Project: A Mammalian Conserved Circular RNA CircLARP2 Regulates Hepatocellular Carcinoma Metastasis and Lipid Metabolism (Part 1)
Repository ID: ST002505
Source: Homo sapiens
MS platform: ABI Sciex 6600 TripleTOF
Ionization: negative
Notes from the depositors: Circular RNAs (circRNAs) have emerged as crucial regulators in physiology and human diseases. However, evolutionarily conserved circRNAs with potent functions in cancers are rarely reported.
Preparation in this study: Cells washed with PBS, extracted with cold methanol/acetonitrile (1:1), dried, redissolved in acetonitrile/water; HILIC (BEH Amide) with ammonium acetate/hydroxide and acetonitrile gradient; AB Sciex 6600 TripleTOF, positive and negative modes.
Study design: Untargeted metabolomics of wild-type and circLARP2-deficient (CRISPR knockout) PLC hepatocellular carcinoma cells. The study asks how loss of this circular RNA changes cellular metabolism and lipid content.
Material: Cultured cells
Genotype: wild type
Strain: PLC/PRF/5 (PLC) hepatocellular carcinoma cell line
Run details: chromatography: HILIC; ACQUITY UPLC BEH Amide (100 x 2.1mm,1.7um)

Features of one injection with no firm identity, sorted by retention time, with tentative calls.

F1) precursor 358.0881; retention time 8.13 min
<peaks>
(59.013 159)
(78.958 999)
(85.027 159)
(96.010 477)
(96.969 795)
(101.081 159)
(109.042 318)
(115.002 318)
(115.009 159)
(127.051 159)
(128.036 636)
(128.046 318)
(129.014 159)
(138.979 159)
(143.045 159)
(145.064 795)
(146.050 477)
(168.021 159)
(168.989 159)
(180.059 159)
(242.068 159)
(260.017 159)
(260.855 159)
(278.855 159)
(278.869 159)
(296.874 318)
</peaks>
Best ion formula, uncertain: C13H16N3O9-. This ion alone may not settle the call. Confidence 0.89.
Peak formulas, by exact mass: m/z 59.013 C2H3O2-; m/z 96.010 C4H2NO2-; m/z 109.042 C5H5N2O-; m/z 127.051 C5H7N2O2-; m/z 128.036 C5H6NO3-; m/z 128.046 C4H6N3O2-; m/z 143.045 C5H7N2O3-; m/z 242.068 C10H12NO6- loss of C3H4N2O3; m/z 260.017 C7H6N3O8- loss of C6H10O

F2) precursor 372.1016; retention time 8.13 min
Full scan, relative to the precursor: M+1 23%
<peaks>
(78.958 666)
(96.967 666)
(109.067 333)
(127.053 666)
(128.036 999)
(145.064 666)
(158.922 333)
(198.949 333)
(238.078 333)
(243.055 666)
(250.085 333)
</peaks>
Best ion formula, uncertain: C14H18N3O9-. This ion alone may not settle the call.

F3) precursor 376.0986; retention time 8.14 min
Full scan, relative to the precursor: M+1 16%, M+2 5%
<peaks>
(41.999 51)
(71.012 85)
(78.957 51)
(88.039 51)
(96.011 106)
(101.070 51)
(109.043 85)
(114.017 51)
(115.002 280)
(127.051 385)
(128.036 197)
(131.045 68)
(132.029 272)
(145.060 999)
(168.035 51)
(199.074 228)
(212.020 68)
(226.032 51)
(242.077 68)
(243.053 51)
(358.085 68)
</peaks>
C13H18N3O10-; most likely C13H19N3O10 as [M-H]-. No structure assigned. Class: Carboxylic acids and derivatives. Confidence 0.94.
Possible structures for C13H19N3O10 [M-H]- (probability): Glu-Asp-Asp, NC(CCC(=O)O)C(=O)NC(CC(=O)O)C(=O)NC(CC(=O)O)C(=O)O (19%); NC(CCC(=O)NC(CC(=O)O)C(=O)NC(CC(=O)O)C(=O)O)C(=O)O (in silico) (16%); other (65%)
Peak formulas, by exact mass: m/z 41.999 CNO-; m/z 127.051 C5H7N2O2-; m/z 128.036 C5H6NO3-; m/z 132.029 C4H6NO4-; m/z 212.020 C8H6NO6- loss of C5H12N2O4; m/z 226.032 C4H8N3O8- loss of C9H10O2; m/z 242.077 C9H12N3O5- loss of C4H6O5

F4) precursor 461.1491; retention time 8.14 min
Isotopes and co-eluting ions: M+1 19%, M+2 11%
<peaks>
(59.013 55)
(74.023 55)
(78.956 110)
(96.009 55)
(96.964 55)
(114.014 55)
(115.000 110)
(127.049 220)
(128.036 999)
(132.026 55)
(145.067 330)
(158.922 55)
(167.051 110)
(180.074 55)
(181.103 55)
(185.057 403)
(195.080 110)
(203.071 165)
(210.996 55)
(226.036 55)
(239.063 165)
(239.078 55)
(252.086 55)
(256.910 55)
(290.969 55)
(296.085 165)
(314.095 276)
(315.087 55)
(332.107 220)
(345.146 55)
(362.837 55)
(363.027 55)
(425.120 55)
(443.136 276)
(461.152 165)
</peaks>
Precursor loses H2O to 443.136, C5H7NO3 to 332.107. By mass alone: 96.009 C4H2NO2-, 74.023 C2H4NO2-, 59.013 C2H3O2-.

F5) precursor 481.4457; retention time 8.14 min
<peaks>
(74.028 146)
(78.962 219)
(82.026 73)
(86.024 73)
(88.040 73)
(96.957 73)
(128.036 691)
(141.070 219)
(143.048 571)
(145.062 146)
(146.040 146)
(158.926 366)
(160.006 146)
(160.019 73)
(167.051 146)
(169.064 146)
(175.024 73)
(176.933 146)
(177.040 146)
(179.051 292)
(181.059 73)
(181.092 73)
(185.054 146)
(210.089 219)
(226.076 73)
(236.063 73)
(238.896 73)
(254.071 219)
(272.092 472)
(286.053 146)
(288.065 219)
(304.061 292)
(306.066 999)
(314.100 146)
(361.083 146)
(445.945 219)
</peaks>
By mass alone: 88.040 C3H6NO2-, 86.024 C3H4NO2-.

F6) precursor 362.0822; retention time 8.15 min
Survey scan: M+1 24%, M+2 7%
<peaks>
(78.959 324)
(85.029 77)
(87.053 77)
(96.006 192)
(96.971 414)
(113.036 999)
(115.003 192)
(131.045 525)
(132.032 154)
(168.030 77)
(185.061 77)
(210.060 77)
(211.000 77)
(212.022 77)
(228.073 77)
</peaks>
C12H16N3O10-; most likely C12H17N3O10 as [M-H]-. No structure assigned. A better scan would help confirm this. Confidence 0.92.
Possible structures for C12H17N3O10 [M-H]- (probability): Asp-Asp-Asp, NC(CC(=O)O)C(=O)NC(CC(=O)O)C(=O)NC(CC(=O)O)C(=O)O (41%); other (59%)
Peak formulas, by exact mass: m/z 85.029 C4H5O2-; m/z 113.036 C4H5N2O2-; m/z 115.003 C4H3O4-; m/z 168.030 C7H6NO4- loss of C5H10N2O6; m/z 210.060 C6H12NO7- loss of C6H4N2O3

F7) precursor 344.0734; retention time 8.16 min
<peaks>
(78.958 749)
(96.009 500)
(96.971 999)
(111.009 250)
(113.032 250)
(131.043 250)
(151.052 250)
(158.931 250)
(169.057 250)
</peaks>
Best ion formula, uncertain: C12H14N3O9-. This ion alone may not settle the call. Much of the strong signal is not assigned to this ion.

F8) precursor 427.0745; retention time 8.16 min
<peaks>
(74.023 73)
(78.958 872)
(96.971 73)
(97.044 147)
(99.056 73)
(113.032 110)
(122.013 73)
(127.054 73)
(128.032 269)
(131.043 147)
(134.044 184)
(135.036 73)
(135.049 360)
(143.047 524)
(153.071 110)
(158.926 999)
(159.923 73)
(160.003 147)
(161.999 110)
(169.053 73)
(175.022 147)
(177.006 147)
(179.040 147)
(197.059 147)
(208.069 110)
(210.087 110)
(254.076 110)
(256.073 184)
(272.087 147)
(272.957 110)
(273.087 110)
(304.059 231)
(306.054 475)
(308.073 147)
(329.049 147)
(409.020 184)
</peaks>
Best ion formula, uncertain: C18H21O8P2-. Confidence 0.56.
Possible structures for C18H22O8P2 [M-H]- (probability): Fosfestrol, CCC(=C(CC)c1ccc(OP(=O)(O)O)cc1)c1ccc(OP(=O)(O)O)cc1 (47%); other (53%)
Peak formulas, by exact mass: m/z 78.958 O3P-; m/z 96.971 H2O4P-; m/z 127.054 C10H7-; m/z 143.047 C3H12O4P-; m/z 153.071 C12H9-; m/z 273.087 C12H18O5P- loss of C6H3O3P; m/z 329.049 C17H15O3P2- loss of CH6O5

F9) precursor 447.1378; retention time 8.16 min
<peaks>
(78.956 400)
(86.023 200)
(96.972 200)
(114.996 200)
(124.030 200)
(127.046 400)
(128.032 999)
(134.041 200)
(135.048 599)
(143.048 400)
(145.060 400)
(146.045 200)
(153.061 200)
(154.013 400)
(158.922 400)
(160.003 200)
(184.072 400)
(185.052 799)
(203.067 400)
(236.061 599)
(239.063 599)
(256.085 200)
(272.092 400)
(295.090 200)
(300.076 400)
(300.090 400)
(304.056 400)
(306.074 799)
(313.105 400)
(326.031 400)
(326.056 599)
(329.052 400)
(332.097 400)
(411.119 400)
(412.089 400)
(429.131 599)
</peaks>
C14H28N2O12P-; most likely C12H25N2O10P as [M+CH3COO]-. No structure assigned. This ion alone may not settle the call. Confidence 0.82.
Peak formulas, by exact mass: m/z 143.048 C3H12O4P-; m/z 146.045 C5H8NO4-; m/z 154.013 C6H4NO4-; m/z 203.067 C7H11N2O5-; m/z 295.090 C6H20N2O9P- loss of C8H8O3; m/z 306.074 C11H17NO7P- loss of C3H11NO5; m/z 332.097 C13H18NO9- loss of CH10NO3P; m/z 411.119 C14H24N2O10P- loss of 2 H2O; m/z 429.131 C14H26N2O11P- loss of H2O

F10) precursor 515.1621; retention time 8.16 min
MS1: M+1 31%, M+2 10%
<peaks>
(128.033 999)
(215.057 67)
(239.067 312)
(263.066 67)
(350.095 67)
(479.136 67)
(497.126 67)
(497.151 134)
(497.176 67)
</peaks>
C20H27N4O12-; most likely C20H28N4O12 as [M-H]-. No structure assigned. A better scan would help confirm this. Confidence 0.80.
Possible structures for C20H28N4O12 [M-H]- (probability): O=C(O)CCC(NC(=O)C(CCC(=O)O)NC(=O)C(CCC(=O)O)NC(=O)C1CCC(=O)N1)C(=O)O (in silico) (10%); O=C(O)CCC1NC(=O)C(CCC(=O)O)NC(=O)C(CCC(=O)O)NC(=O)C(CCC(=O)O)NC1=O (in silico) (5%); other (85%)
Peak formulas, by exact mass: m/z 239.067 C10H11N2O5-; m/z 263.066 C12H11N2O5-; m/z 497.151 C20H25N4O11- loss of H2O

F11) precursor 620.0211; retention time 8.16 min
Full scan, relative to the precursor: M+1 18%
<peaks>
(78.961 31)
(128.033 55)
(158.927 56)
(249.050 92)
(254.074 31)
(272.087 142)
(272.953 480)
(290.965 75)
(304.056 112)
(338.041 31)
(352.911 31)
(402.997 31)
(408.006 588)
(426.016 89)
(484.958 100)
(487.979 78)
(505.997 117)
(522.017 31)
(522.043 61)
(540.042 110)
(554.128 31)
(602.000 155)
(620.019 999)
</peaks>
C15H21N5O16P3-; most likely C15H22N5O16P3 as [M-H]-. No structure assigned. Class: Purine nucleotides. Confidence 0.83.
Possible structures for C15H22N5O16P3 [M-H]- (probability): ADP-ribose 1"-2" cyclic phosphate, Nc1ncnc2c1ncn2C1OC(COP(=O)(O)OP(=O)(O)OCC2OC3OP(=O)(O)OC3C2O)C(O)C1O (30%); 2'-phospho-cyclic ADP-ribose, Nc1c2ncn3c2nc[n+]1C1OC(COP(=O)(O)OP(=O)([O-])OCC2OC3C(OP(=O)(O)O)C2O)C(O)C1O (8%); N=c1c2ncn3c2ncn1C1OC(COP(=O)(O)OP(=O)(O)OP(=O)(O)OCC2OC3C(O)C2O)C(O)C1O (4%); Nc1ncnc2c1ncn2C1OC(COP(=O)(O)OP(=O)(O)OCC2OCC(O)=C2O)C(O)C1OP(=O)(O)O (4%); other (54%)
Peak formulas, by exact mass: m/z 272.087 C10H14N3O6-; m/z 484.958 C12H12N2O13P3- loss of C3H9N3O3; m/z 487.979 C10H13N5O12P3- loss of C5H8O4; m/z 522.043 C15H18N5O12P2- loss of H3PO4; m/z 620.019 C15H21N5O16P3- (precursor)

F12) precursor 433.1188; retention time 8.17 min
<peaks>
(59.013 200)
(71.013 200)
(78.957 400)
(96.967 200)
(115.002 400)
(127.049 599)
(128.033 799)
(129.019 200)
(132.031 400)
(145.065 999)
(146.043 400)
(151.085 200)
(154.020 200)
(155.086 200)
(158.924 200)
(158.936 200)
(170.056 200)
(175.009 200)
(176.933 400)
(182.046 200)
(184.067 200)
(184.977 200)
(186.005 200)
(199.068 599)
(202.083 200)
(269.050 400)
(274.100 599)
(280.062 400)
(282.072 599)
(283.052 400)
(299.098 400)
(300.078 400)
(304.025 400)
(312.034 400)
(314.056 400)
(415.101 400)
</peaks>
By mass alone: 170.056 C6H8N3O3-, 71.013 C3H3O2-, 59.013 C2H3O2-.

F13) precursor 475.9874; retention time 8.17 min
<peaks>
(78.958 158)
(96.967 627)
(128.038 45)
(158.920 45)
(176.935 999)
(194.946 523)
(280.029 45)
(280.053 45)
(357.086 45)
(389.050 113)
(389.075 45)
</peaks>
Reads as inorganic or metal-containing ion. Confidence 0.80.

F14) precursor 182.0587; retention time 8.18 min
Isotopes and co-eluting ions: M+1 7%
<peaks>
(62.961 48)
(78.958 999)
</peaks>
C5H13NO4P-; most likely C5H14NO4P as [M-H]-. No structure assigned. Class: Organic phosphoric acids and derivatives. Confidence 0.98.
Possible structures for C5H14NO4P [M-H]- (probability): 2-(propylamino)ethyl dihydrogen phosphate, CCCNCCOP(=O)(O)O (in silico) (7%); Phosphocholine, C[N+](C)(C)CCOP(=O)([O-])O (6%); other (87%)
Peak formulas, by exact mass: m/z 78.958 O3P- loss of C5H13NO

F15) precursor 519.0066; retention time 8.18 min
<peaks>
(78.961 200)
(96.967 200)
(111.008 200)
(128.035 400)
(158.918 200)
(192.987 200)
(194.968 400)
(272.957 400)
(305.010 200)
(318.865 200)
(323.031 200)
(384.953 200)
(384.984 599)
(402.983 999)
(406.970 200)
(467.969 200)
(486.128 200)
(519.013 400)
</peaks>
Reads as inorganic or metal-containing ion. Confidence 0.65. The spectrum may be mixed.
